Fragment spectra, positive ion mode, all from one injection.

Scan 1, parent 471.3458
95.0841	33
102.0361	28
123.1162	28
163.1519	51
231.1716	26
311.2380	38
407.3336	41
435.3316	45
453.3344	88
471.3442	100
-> Composition C30H47O4+; not identified further. Observed at 5.2 min.

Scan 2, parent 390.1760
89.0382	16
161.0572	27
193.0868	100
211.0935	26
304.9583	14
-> Composition C17H28NO9+; not identified further. This scan alone may not settle the call. Observed at 1.9 min.

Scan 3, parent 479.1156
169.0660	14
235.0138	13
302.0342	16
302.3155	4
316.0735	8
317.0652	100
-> Composition C22H23O12+; not identified further. Likely class: Flavonoids. This scan alone may not settle the call. Confidence 0.93. Observed at 2.7 min.
Peak assignments: 317.0652 C16H13O7+

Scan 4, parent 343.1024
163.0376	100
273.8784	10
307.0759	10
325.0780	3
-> Likely formula C15H18O9 ([M+H]+, ion C15H19O9+). This scan alone may not settle the call. Confidence 0.71. Observed at 1.7 min.
Peak assignments: 163.0376 C9H7O3+
Structure candidates for C15H18O9 [M+H]+, most likely first: Caffeic acid hexoside, O=C(C=Cc1ccc(O)c(O)c1)OC1OC(CO)C(O)C(O)C1O: 0.31; none of these: 0.69

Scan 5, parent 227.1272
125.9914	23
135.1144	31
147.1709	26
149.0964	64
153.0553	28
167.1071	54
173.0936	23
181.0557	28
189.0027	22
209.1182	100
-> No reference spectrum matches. No formula scored well. Neutral losses: SO3 to 147.1709. Low-mass fragments fit 167.1071 C10H15O2+, 149.0964 C10H13O+. Observed at 2.0 min.

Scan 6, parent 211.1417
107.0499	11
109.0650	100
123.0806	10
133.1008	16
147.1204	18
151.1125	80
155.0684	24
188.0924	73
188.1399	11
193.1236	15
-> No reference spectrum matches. No formula scored well. Observed at 3.8 min.

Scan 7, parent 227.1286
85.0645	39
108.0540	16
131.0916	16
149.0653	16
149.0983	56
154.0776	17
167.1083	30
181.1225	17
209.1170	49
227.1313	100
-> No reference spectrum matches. No formula scored well. Neutral losses: H2O to 209.1170, CH2O2 to 181.1225, C2H4O2 to 167.1083. Observed at 2.1 min.

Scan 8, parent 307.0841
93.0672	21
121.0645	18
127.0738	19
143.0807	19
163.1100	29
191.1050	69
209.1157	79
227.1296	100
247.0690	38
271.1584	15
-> Composition C12H19O7S+; not identified further. This scan alone may not settle the call. Observed at 1.8 min.

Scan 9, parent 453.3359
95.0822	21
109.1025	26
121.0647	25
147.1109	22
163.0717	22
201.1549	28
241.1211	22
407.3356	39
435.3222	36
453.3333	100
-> Composition C30H45O3+; not identified further. Observed at 4.7 min.

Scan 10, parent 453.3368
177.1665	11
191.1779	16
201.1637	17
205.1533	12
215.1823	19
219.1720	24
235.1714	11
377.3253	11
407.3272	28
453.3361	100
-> Best ion formula, uncertain: C30H45O3+. Observed at 5.2 min.

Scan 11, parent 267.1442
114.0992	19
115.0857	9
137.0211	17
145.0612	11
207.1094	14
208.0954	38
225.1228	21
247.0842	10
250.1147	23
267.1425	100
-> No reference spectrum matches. No formula scored well. Low-mass fragments fit 115.0857 C5H11N2O+. Observed at 0.9 min.

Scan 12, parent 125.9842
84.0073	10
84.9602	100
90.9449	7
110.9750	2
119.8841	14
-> Likely inorganic or metal-containing ion. Confidence 0.65. Observed at 1.1 min.

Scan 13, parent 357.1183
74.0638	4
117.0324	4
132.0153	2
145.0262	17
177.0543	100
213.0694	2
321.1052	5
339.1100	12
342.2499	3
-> Best ion formula, uncertain: C16H21O9+. This scan alone may not settle the call. Confidence 0.68. Observed at 2.3 min.
Peak assignments: 177.0543 C10H9O3+
Structure candidates, most likely first: Feruloyl Hexoside, COc1cc(C=CC(=O)OC2OC(CO)C(O)C(O)C2O)ccc1O as [M+H]+: 0.11; Swertiamarin, C=CC1C(OC2OC(CO)C(O)C(O)C2O)OC=C2C(=O)OCCC21O as [M+H-H2O]+: 0.04; none of these: 0.85

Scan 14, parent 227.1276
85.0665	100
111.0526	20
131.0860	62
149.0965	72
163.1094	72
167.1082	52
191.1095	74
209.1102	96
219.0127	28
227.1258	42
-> Likely formula C12H18O4 ([M+H]+, ion C12H19O4+). Some main peaks are unassigned, so the spectrum may be mixed. Observed at 2.1 min.

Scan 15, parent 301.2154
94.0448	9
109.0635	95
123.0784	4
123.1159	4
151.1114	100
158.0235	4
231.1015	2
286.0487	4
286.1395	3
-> Composition C20H29O2+; not identified further. This scan alone may not settle the call. Confidence 0.94. Observed at 3.7 min.
Peak assignments: 151.1114 C10H15O+; 123.1159 C9H15+

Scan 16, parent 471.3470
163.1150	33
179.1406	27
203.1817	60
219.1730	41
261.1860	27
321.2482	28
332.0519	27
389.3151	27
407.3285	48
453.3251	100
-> Composition C30H47O4+; not identified further. Some main peaks are unassigned, so the spectrum may be mixed. Observed at 5.2 min.

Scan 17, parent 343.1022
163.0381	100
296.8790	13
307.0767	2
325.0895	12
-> Tentatively Caffeic acid hexoside, O=C(C=Cc1ccc(O)c(O)c1)OC1OC(CO)C(O)C(O)C1O or a related isomer (C15H18O9, [M+H]+). Confidence 0.52. Observed at 1.7 min.
Peak assignments: 325.0895 C15H17O8+; 163.0381 C9H7O3+
Structure candidates for C15H18O9 [M+H]+, most likely first: Caffeic acid hexoside, O=C(C=Cc1ccc(O)c(O)c1)OC1OC(CO)C(O)C(O)C1O: 0.34; none of these: 0.66

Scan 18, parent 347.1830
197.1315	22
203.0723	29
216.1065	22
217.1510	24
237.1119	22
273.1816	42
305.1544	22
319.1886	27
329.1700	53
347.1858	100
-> Composition C20H27O5+; not identified further. This scan alone may not settle the call. Observed at 5.1 min.

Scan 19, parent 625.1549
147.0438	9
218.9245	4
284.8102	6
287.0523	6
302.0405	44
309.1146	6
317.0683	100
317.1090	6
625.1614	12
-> Composition C31H29O14+; not identified further. This scan alone may not settle the call. Observed at 3.5 min.

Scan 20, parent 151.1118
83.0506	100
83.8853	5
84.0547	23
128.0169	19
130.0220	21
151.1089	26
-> Likely formula C10H14O ([M+H]+, ion C10H15O+). Observed at 3.5 min.

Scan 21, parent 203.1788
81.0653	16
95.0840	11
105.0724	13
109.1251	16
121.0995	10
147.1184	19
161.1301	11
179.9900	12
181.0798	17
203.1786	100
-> Composition C15H23+; not identified further. Some main peaks are unassigned, so the spectrum may be mixed. Observed at 4.3 min.

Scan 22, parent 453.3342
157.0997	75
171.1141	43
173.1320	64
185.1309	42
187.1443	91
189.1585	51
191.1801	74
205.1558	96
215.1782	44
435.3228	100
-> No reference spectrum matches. No formula scored well. Neutral losses: H2O to 435.3228. Low-mass fragments fit 173.1320 C13H17+. Observed at 5.1 min.

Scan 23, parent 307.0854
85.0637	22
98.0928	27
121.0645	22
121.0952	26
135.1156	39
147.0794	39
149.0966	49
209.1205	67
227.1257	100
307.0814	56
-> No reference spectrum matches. No formula scored well. Low-mass fragments fit 149.0966 C10H13O+. Observed at 1.9 min.

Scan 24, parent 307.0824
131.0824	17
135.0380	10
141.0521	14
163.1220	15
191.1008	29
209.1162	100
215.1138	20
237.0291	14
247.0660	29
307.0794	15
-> Best ion formula, uncertain: C12H19O7S+. This scan alone may not settle the call. Observed at 1.8 min.

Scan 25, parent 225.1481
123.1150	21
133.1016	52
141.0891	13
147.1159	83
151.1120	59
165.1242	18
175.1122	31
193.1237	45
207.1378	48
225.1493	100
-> Likely formula C13H20O3 ([M+H]+, ion C13H21O3+). This scan alone may not settle the call. Confidence 0.87. Observed at 4.7 min.
Peak assignments: 225.1493 C13H21O3+ (precursor); 207.1378 C13H19O2+; 175.1122 C12H15O+; 151.1120 C10H15O+; 147.1159 C11H15+; 133.1016 C10H13+

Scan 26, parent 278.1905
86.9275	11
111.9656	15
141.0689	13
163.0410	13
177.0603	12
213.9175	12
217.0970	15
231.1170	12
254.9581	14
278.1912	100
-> Composition C20H24N+; not identified further. This scan alone may not settle the call. Observed at 4.0 min.

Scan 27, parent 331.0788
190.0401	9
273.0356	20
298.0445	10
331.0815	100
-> Composition C17H15O7+; not identified further. This scan alone may not settle the call. Observed at 4.0 min.

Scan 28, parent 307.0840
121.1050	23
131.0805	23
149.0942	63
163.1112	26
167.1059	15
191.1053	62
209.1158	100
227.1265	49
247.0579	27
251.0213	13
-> Composition C12H19O7S+; not identified further. This scan alone may not settle the call. Some main peaks are unassigned, so the spectrum may be mixed. Observed at 2.0 min.

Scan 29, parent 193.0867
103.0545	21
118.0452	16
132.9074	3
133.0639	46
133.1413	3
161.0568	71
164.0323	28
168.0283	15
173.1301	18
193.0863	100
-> Best ion formula, uncertain: C11H13O3+. Observed at 1.9 min.

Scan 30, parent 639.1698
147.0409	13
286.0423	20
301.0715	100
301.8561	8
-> Tentatively COc1cc(C=CC(=O)OCC2OC(Oc3cc4oc(-c5ccc(O)cc5)cc(=O)c4c(O)c3OC)C(O)C(O)C2O)ccc1O or a related isomer (C32H30O14, [M+H]+). Confidence 0.51. Observed at 3.6 min.
Peak assignments: 301.0715 C16H13O6+
Structure candidates for C32H30O14 [M+H]+, most likely first: COc1cc(C=CC(=O)OCC2OC(Oc3cc4oc(-c5ccc(O)cc5)cc(=O)c4c(O)c3OC)C(O)C(O)C2O)ccc1O: 0.35; COc1cc(O)c2c(=O)c(OC3OC(COC(=O)C=Cc4ccc(O)cc4)C(O)C(O)C3O)c(-c3ccc(O)c(OC)c3)oc2c1: 0.07; COc1cc(C=CC(=O)OCC2OC(Oc3cc(O)c4c(=O)cc(-c5ccc(O)c(OC)c5)oc4c3)C(O)C(O)C2O)ccc1O (in silico): 0.03; none of these: 0.55

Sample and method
Species: Rosmarinus officinalis
MS platform: Maxis II qTOF
Run details: material: leaf; method: Maxis II qTOF; setting: plant zone 9
Title: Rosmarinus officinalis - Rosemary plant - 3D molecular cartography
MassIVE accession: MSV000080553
